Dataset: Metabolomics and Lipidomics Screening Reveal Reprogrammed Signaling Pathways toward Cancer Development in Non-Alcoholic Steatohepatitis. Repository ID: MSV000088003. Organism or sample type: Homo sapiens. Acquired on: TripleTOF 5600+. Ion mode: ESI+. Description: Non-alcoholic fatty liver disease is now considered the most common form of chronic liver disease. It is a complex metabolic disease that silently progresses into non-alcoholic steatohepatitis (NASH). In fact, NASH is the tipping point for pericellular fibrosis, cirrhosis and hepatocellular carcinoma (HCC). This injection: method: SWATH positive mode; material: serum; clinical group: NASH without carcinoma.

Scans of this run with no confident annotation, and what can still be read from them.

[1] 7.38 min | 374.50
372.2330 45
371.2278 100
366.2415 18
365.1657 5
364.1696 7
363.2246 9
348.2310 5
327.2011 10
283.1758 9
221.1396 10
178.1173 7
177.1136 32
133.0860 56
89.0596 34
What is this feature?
Likely siloxane background ion. This scan alone may not settle the call.

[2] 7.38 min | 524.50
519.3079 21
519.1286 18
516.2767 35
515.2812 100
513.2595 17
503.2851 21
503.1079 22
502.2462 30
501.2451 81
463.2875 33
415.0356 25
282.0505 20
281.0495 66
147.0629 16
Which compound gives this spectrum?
Likely siloxane background ion. This scan alone may not settle the call.

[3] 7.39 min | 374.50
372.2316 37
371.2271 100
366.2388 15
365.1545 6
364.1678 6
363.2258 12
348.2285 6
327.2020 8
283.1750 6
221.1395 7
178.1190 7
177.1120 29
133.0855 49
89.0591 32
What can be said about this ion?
Likely siloxane background ion. This scan alone may not settle the call.

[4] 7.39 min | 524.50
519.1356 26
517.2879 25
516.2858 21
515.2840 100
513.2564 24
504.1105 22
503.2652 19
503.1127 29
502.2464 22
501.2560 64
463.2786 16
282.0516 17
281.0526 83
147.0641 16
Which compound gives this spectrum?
Likely siloxane background ion. This scan alone may not settle the call.

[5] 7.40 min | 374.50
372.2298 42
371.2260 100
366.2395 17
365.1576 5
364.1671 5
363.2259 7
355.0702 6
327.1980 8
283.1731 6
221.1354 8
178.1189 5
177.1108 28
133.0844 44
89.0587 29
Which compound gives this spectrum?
Likely siloxane background ion. This scan alone may not settle the call.

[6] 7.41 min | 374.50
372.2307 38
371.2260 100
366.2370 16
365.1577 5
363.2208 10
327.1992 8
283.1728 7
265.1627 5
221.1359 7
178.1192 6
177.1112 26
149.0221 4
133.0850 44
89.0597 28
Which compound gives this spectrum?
Likely siloxane background ion. This scan alone may not settle the call.

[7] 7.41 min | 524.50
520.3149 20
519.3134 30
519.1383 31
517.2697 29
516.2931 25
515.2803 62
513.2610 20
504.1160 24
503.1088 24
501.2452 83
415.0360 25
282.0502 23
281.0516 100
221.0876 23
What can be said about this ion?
Likely siloxane background ion. This scan alone may not settle the call.

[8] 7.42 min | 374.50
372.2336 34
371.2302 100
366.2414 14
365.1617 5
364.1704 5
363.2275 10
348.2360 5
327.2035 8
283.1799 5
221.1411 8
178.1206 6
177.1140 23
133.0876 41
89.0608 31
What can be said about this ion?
Likely siloxane background ion. This scan alone may not settle the call.

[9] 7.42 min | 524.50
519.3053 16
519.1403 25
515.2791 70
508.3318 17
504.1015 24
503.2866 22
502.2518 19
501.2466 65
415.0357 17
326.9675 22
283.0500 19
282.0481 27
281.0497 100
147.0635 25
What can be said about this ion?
Likely siloxane background ion. This scan alone may not settle the call.

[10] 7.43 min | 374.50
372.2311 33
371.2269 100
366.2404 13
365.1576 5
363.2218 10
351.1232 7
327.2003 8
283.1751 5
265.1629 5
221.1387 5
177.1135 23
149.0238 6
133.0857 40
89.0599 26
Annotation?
Likely siloxane background ion. This scan alone may not settle the call.

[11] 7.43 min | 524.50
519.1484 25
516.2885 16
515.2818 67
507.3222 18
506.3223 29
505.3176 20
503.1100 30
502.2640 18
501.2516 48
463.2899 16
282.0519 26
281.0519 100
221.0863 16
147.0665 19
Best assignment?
Likely siloxane background ion. This scan alone may not settle the call.

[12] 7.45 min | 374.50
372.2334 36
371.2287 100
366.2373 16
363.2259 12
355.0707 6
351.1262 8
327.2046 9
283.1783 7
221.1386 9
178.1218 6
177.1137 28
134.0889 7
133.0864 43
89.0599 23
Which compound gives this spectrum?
Likely siloxane background ion. This scan alone may not settle the call.

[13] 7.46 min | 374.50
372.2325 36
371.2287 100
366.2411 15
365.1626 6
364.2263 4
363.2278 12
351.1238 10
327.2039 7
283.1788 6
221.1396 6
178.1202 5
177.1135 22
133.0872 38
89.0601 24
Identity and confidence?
Likely siloxane background ion. This scan alone may not settle the call.

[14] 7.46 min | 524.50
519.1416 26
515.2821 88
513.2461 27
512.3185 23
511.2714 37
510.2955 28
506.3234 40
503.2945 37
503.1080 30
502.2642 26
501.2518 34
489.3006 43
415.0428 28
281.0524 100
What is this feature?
Likely siloxane background ion. This scan alone may not settle the call.

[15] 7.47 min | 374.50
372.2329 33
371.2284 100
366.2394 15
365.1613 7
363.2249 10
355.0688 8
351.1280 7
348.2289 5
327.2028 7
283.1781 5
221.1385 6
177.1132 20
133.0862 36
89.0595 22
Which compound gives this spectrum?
Likely siloxane background ion. This scan alone may not settle the call.

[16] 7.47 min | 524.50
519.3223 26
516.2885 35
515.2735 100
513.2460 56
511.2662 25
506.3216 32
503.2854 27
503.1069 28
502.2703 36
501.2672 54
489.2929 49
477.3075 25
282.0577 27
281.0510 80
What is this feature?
Likely siloxane background ion. This scan alone may not settle the call.

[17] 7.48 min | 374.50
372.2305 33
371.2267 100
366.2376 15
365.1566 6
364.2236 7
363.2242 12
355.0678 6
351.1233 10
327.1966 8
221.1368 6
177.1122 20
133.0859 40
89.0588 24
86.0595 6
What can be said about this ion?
Likely siloxane background ion. This scan alone may not settle the call.

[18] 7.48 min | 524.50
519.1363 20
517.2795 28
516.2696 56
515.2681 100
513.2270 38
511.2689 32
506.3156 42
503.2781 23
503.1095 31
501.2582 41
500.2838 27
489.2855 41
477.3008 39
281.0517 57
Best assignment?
Likely siloxane background ion. This scan alone may not settle the call.

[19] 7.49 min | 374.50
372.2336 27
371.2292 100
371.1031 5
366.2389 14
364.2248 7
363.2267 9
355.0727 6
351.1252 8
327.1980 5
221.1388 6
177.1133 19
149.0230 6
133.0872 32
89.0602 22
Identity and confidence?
Likely siloxane background ion. This scan alone may not settle the call.

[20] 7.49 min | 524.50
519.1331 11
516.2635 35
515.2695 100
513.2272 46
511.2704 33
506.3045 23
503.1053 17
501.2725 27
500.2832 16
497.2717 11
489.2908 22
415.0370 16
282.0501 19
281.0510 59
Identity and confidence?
Likely siloxane background ion. This scan alone may not settle the call.

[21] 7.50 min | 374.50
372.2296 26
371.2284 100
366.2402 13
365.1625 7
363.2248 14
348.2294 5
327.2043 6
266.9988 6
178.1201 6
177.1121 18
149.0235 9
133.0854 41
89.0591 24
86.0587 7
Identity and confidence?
Likely siloxane background ion. This scan alone may not settle the call.

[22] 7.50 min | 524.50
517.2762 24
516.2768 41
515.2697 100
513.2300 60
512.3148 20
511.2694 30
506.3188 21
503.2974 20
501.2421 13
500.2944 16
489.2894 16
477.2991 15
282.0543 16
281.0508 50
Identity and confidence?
Likely siloxane background ion. This scan alone may not settle the call.

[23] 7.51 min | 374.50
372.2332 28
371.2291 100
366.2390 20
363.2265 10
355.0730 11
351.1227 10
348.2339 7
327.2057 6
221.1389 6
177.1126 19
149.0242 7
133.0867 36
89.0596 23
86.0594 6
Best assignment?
Likely siloxane background ion. This scan alone may not settle the call.

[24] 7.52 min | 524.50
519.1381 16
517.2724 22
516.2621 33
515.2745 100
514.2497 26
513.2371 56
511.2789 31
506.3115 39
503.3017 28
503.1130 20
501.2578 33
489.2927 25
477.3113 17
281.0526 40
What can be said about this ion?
Likely siloxane background ion. This scan alone may not settle the call.

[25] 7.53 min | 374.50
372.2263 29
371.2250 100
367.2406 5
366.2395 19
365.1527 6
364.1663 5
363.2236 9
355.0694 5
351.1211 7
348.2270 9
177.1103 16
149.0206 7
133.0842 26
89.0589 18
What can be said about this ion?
Likely siloxane background ion. This scan alone may not settle the call.

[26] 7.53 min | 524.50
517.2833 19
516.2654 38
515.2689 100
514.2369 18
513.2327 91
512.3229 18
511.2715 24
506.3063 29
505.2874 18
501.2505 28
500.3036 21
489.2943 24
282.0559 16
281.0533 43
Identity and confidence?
Likely siloxane background ion. This scan alone may not settle the call.

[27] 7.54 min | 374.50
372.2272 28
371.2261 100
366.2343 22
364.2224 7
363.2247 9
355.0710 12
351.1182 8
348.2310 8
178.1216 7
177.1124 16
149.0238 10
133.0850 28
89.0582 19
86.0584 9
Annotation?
Likely siloxane background ion. This scan alone may not settle the call.

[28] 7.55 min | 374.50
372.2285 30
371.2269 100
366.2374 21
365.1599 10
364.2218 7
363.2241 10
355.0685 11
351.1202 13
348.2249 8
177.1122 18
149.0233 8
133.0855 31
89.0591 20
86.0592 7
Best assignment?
Likely siloxane background ion. This scan alone may not settle the call.

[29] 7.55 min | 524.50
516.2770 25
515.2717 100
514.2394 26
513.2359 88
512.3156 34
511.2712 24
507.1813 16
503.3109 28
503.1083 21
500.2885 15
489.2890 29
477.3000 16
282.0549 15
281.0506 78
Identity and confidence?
Likely siloxane background ion. This scan alone may not settle the call.
